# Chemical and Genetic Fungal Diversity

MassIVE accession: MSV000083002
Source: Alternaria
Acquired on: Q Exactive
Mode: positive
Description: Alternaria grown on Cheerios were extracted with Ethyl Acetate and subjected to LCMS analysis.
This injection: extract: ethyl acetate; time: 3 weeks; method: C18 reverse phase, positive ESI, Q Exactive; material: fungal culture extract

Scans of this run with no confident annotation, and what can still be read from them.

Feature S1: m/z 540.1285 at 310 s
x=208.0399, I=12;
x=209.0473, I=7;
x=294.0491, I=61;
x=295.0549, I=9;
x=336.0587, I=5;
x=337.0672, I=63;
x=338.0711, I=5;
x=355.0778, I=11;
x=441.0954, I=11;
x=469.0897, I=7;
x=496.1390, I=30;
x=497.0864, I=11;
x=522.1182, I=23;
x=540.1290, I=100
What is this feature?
Losses from the precursor: H2O to 522.1182, CO2 to 496.1390. Formula: undetermined. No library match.

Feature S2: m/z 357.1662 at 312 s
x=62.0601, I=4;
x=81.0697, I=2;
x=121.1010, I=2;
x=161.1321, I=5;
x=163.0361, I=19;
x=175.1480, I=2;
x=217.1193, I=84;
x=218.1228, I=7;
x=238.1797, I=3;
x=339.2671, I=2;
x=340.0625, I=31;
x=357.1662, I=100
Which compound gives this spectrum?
Ion C19H26NaO5+, likely [M+Na]+ of C19H26O5; structure open. Confidence 0.87.
Peak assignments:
m/z 357.1662 C19H26NaO5+ (precursor)
m/z 217.1193 C12H18NaO2+
m/z 163.0361 C7H8NaO3+
m/z 161.1321 C12H17+

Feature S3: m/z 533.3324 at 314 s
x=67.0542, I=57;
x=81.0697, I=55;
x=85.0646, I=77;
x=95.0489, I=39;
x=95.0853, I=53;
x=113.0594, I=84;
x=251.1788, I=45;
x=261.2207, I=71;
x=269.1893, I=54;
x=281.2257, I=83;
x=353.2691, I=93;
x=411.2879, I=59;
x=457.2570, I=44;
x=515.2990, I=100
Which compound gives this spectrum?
Ion C27H49O10+, likely [M+H]+ of C27H48O10; structure open. A better scan would help confirm this. Confidence 0.77.
Peak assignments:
m/z 281.2257 C21H29+
m/z 269.1893 C19H25O+
m/z 261.2207 C18H29O+
m/z 251.1788 C19H23+
m/z 113.0594 C6H9O2+
m/z 95.0853 C7H11+
m/z 95.0489 C6H7O+
m/z 85.0646 C5H9O+
m/z 81.0697 C6H9+
m/z 67.0542 C5H7+

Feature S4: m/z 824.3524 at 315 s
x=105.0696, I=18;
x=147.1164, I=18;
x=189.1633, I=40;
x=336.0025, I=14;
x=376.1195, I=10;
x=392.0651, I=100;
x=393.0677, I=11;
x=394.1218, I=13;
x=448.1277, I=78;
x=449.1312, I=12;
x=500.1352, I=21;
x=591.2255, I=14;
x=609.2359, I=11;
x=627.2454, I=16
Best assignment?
By mass alone: 147.1164 C11H15+, 105.0696 C8H9+. Formula: undetermined. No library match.

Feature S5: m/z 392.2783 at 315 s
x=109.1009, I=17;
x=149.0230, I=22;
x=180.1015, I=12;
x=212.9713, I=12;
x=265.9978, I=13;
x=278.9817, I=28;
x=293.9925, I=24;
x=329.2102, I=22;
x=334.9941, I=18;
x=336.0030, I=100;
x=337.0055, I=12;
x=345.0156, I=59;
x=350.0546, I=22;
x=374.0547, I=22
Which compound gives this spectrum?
The ion is C23H38NO4+. A better scan would help confirm this.

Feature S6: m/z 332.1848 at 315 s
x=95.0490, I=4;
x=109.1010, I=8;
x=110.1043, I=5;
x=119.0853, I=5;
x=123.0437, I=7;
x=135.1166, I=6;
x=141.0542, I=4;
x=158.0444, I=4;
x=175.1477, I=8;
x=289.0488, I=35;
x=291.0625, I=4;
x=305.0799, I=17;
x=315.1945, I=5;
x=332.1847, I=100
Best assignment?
Ion formula probably C19H26NO4+.

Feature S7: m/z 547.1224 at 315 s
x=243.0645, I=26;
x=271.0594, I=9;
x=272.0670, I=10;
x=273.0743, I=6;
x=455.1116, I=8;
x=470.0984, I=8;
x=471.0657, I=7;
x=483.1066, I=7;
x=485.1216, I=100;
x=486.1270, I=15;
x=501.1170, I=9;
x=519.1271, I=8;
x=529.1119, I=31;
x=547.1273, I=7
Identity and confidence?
Ion C29H23O11+, likely [M+H]+ of C29H22O11; structure open. Confidence 0.80.
Peak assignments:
m/z 547.1273 C29H23O11+ (precursor)
m/z 529.1119 C29H21O10+ (H2O lost)
m/z 519.1271 C28H23O10+ (CO lost)
m/z 501.1170 C28H21O9+ (CH2O2 lost)
m/z 485.1216 C28H21O8+ (CH2O3 lost)
m/z 483.1066 C28H19O8+ (CH2O2 + H2O lost)
m/z 455.1116 C27H19O7+ (C2H4O4 lost)
m/z 273.0743 C15H13O5+
m/z 272.0670 C15H12O5+•
m/z 271.0594 C15H11O5+
m/z 243.0645 C14H11O4+

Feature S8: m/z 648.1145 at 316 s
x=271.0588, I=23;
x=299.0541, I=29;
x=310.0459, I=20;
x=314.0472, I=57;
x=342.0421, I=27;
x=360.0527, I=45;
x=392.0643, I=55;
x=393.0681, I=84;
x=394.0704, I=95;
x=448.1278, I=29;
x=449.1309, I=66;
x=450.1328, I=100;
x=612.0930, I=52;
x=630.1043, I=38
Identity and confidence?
Losses from the precursor: H2O to 630.1043, 2 H2O to 612.0930. Ranked ion formulas (unconfirmed): C32H26NO12S+ 0.66. Top candidate: [M+H]+ of C32H25NO12S. Assuming C32H26NO12S+: fragments: 630.1043 C32H24NO11S+, 612.0930 C32H22NO10S+, 450.1328 C28H20NO5+, 360.0527 C17H14NO6S+, 342.0421 C17H12NO5S+, 314.0472 C16H12NO4S+, 299.0541 C16H11O6+, 271.0588 C15H11O5+. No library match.

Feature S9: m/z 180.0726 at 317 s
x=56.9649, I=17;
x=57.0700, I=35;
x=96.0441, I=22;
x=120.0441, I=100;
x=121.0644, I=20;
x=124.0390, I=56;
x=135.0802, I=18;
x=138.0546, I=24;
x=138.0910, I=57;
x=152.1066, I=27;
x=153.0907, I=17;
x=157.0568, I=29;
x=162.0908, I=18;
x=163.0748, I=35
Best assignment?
By mass alone: 96.0441 C5H6NO+, 57.0700 C4H9+. Formula: undetermined. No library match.

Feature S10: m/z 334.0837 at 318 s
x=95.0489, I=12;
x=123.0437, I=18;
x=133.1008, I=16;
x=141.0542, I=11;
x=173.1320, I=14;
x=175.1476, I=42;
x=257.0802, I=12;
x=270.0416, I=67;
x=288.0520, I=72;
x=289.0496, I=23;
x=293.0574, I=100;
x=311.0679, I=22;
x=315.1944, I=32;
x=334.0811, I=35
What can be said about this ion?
By mass alone: 141.0542 C7H9O3+, 133.1008 C10H13+, 123.0437 C7H7O2+, 95.0489 C6H7O+. Formula: undetermined. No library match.

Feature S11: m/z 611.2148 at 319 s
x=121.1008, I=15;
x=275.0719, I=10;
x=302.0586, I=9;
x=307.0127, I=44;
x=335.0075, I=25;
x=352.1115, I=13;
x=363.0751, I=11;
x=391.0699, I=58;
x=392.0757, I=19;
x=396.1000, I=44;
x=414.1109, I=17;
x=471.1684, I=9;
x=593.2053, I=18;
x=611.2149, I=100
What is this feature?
Losses from the precursor: H2O to 593.2053. By mass alone: 121.1008 C9H13+. Ranked ion formulas (unconfirmed): C30H35N4O8S+ 0.20. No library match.

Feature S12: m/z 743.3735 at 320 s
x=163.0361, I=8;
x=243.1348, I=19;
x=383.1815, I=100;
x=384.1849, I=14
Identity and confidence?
Ion formula probably C42H56NaO10+. Likely class: Naphthopyrans. Confidence 0.87.
Peak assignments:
m/z 383.1815 C21H28NaO5+
m/z 243.1348 C14H20NaO2+
m/z 163.0361 C7H8NaO3+

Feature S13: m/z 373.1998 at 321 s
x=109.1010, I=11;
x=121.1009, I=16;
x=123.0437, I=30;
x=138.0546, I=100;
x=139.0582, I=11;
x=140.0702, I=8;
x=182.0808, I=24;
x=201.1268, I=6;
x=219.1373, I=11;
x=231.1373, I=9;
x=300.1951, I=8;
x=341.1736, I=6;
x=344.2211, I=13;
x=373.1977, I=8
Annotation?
The ion is C22H29O5+. Some main peaks are unassigned, so the spectrum may be mixed.

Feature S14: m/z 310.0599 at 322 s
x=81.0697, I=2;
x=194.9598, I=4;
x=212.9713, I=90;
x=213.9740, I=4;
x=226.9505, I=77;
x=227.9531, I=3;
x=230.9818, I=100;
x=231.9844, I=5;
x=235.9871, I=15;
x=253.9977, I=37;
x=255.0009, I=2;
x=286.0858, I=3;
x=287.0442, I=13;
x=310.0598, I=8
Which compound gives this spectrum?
Likely inorganic or metal-containing ion. Confidence 0.80.

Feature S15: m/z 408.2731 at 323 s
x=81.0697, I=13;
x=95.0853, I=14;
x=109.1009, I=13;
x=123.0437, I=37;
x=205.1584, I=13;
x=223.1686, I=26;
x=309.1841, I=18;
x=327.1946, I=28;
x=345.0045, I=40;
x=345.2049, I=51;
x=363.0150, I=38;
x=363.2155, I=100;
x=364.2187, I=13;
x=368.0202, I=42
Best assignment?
Ion formula probably C23H38NO5+. Confidence 0.57.
Peak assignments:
m/z 363.2155 C21H31O5+ (C2H7N lost)
m/z 345.2049 C21H29O4+ (C2H9NO lost)
m/z 327.1946 C21H27O3+ (C2H11NO2 lost)
m/z 309.1841 C21H25O2+ (C2H13NO3 lost)
m/z 223.1686 C14H23O2+
m/z 205.1584 C14H21O+
m/z 123.0437 C7H7O2+
m/z 109.1009 C8H13+
m/z 95.0853 C7H11+
m/z 81.0697 C6H9+

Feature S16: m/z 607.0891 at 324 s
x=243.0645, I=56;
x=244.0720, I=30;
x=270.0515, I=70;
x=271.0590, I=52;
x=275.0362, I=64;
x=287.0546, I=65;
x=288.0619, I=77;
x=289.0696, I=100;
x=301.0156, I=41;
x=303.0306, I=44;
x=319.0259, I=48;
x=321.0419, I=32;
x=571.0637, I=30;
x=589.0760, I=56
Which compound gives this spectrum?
Ion formula probably C30H23O12S+. Confidence 0.59.
Peak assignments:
m/z 321.0419 C15H13O6S+
m/z 319.0259 C15H11O6S+
m/z 303.0306 C15H11O5S+
m/z 301.0156 C15H9O5S+
m/z 289.0696 C15H13O6+
m/z 288.0619 C15H12O6+•
m/z 287.0546 C15H11O6+
m/z 275.0362 C14H11O4S+
m/z 271.0590 C15H11O5+
m/z 270.0515 C15H10O5+•
m/z 244.0720 C14H12O4+•
m/z 243.0645 C14H11O4+

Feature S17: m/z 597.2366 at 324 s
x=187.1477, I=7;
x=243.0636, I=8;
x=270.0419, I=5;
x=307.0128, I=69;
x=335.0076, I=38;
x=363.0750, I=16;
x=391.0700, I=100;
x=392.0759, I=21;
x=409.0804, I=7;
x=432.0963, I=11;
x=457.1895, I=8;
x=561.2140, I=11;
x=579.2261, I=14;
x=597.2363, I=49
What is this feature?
Losses from the precursor: H2O to 579.2261. Ranked ion formulas (unconfirmed): C30H37N4O7S+ 0.10. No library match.

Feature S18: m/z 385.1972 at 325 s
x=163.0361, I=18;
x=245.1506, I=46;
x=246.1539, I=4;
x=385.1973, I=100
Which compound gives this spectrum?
Ion C21H30NaO5+, likely [M+Na]+ of C21H30O5; structure open. Confidence 0.72.
Possible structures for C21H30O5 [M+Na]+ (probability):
0.06 Talarolutin A, CC1CC(=O)C2=C(O1)OC1(C)CCC3C(C)(C)C(O)CC(=O)C3(C)C1C2
0.04 CC1CC(=O)C2=C(O1)OC1(C)CCC3(O)C(C)(C)CCC(=O)C3(C)C1C2
0.90 not listed
Peak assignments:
m/z 385.1973 C21H30NaO5+ (precursor)
m/z 245.1506 C14H22NaO2+
m/z 163.0361 C7H8NaO3+

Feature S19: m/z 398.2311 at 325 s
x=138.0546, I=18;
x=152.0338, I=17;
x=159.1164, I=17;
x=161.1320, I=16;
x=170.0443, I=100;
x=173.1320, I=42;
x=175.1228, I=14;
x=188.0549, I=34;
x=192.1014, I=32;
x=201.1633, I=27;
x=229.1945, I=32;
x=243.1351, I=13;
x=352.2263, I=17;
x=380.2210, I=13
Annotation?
Ion C24H32NO4+, likely [M+H]+ of C24H31NO4; structure open. Confidence 0.83.
Possible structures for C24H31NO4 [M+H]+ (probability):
0.08 CC=CC=CC1C=CC2CC(C)CCC2C1(C)C(=O)c1c(O)[nH]c(C(C)=O)c1O
0.05 Altercrasin E, CC=CC1C=C2C=CC3CC(C)CCC3C2(C)C(=O)C12C(=O)NC(C(C)O)C2=O
0.87 not listed
Peak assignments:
m/z 380.2210 C24H30NO3+ (H2O lost)
m/z 352.2263 C23H30NO2+ (CH2O2 lost)
m/z 229.1945 C17H25+
m/z 201.1633 C15H21+
m/z 192.1014 C11H14NO2+
m/z 173.1320 C13H17+
m/z 170.0443 C7H8NO4+
m/z 161.1320 C12H17+
m/z 159.1164 C12H15+
m/z 152.0338 C7H6NO3+
m/z 138.0546 C7H8NO2+

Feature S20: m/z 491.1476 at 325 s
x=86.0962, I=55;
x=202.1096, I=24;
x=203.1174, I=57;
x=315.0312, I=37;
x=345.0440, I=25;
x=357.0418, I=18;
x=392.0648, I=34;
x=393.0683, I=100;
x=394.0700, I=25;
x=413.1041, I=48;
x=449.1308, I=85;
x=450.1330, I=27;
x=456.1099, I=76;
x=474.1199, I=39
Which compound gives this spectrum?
Likely metal adduct ion. Confidence 0.55.

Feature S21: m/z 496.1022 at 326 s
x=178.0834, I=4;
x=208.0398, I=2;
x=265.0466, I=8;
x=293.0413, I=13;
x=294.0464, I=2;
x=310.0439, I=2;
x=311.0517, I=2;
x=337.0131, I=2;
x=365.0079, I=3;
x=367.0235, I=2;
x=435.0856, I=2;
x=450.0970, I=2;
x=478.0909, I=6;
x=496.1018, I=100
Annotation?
Losses from the precursor: H2O to 478.0909, CH2O2 to 450.0970. Ranked ion formulas (unconfirmed): C23H23NNaO8S+ 0.86. Top candidate: [M+Na]+ of C23H23NO8S. Assuming C23H23NNaO8S+: main product ions: 478.0909 C23H21NNaO7S+, 450.0970 C22H21NNaO6S+, 435.0856 C22H20NaO6S+, 367.0235 C17H12NaO6S+, 365.0079 C17H10NaO6S+, 337.0131 C16H10NaO5S+, 265.0466 C14H10NaO4+, 208.0398 C8H11NNaO2S+, 178.0834 C8H13NNaO2+. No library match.

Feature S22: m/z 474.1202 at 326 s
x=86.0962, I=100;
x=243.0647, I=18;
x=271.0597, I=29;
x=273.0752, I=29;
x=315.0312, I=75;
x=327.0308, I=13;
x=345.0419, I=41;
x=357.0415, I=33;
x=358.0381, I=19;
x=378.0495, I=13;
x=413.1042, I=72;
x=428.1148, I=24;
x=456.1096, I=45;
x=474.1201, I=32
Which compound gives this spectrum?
Losses from the precursor: H2O to 456.1096, CH2O2 to 428.1148. By mass alone: 86.0962 C5H12N+. Commonly read as 86.0962 (leucine or isoleucine immonium), though other structures fit. Formula: undetermined. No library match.

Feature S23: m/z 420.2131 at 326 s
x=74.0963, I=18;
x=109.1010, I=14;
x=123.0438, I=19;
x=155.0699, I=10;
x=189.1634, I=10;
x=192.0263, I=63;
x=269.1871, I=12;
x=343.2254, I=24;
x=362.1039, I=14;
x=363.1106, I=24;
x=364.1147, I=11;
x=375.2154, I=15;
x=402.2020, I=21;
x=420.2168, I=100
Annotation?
Losses from the precursor: H2O to 402.2020. By mass alone: 155.0699 C8H11O3+, 123.0438 C7H7O2+, 109.1010 C8H13+, 74.0963 C4H12N+. Formula: undetermined. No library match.

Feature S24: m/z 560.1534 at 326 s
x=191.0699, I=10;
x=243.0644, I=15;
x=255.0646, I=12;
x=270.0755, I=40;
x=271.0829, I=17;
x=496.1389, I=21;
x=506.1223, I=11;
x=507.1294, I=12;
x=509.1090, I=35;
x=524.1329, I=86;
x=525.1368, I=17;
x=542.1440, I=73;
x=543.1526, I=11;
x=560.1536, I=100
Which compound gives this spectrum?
[M+H]+ of C30H25NO10; a weak lead is COc1cc(O)c2c(c1)C1=CC3=Nc4cc(C)c(-c5cc(OC)cc(O)c5C(=O)O)cc4OC3(O)CC1(C)OC2=O or something close to it. Likely class: Benzoxazines. Confidence 0.52.
Possible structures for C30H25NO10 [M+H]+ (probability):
0.41 COc1cc(O)c2c(c1)C1=CC3=Nc4cc(C)c(-c5cc(OC)cc(O)c5C(=O)O)cc4OC3(O)CC1(C)OC2=O
0.59 not listed
Peak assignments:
m/z 560.1536 C30H26NO10+ (precursor)
m/z 543.1526 C30H25NO9+•
m/z 542.1440 C30H24NO9+ (H2O lost)
m/z 524.1329 C30H22NO8+ (2 H2O lost)
m/z 509.1090 C29H19NO8+•
m/z 507.1294 C30H21NO7+•
m/z 506.1223 C30H20NO7+ (3 H2O lost)
m/z 496.1389 C29H22NO7+ (CH2O2 + H2O lost)
m/z 271.0829 C15H13NO4+•
m/z 270.0755 C15H12NO4+
m/z 255.0646 C15H11O4+
m/z 243.0644 C14H11O4+
m/z 191.0699 C11H11O3+

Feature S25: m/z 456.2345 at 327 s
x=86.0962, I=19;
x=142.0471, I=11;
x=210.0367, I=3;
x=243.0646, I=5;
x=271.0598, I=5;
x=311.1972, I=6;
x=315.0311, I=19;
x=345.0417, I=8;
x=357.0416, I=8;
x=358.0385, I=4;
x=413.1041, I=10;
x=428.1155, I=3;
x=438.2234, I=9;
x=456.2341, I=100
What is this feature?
Ion C24H35NNaO6+, likely [M+Na]+ of C24H35NO6; structure open.

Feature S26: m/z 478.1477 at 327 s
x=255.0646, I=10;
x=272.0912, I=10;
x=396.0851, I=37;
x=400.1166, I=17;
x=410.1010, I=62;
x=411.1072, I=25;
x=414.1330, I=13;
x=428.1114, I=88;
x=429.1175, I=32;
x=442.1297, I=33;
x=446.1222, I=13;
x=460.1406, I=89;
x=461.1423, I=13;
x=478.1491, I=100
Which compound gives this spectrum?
Ion C26H24NO8+, likely [M+H]+ of C26H23NO8; structure open. Confidence 0.96.
Peak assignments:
m/z 478.1491 C26H24NO8+ (precursor)
m/z 446.1222 C25H20NO7+ (CH4O lost)
m/z 428.1114 C25H18NO6+ (CH6O2 lost)
m/z 414.1330 C25H20NO5+ (CH2O2 + H2O lost)
m/z 410.1010 C25H16NO5+ (CH8O3 lost)
m/z 400.1166 C24H18NO5+ (C2H6O3 lost)
m/z 396.0851 C24H14NO5+ (C2H10O3 lost)
m/z 272.0912 C15H14NO4+
m/z 255.0646 C15H11O4+

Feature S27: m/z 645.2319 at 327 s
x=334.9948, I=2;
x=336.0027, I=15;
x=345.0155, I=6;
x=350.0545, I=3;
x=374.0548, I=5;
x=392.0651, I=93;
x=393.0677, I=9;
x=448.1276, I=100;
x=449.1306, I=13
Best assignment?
Ion formula probably C33H39O13+. What was isolated is the M+2 isotope of that ion.

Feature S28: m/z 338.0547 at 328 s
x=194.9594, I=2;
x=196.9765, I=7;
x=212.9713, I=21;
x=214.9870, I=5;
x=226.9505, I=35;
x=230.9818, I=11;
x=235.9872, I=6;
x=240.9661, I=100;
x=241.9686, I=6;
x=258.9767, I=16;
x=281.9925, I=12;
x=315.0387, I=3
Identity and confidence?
Likely inorganic or metal-containing ion. Confidence 0.80.

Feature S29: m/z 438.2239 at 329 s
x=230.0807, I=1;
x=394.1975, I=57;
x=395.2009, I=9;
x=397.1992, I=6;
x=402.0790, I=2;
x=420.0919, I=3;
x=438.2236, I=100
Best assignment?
Ion C24H33NNaO5+, likely [M+Na]+ of C24H33NO5; structure open. Confidence 0.77.
Peak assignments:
m/z 438.2236 C24H33NNaO5+ (precursor)
m/z 397.1992 C24H29O5+ (H4NNa lost)
m/z 394.1975 C22H29NNaO4+ (C2H4O lost)
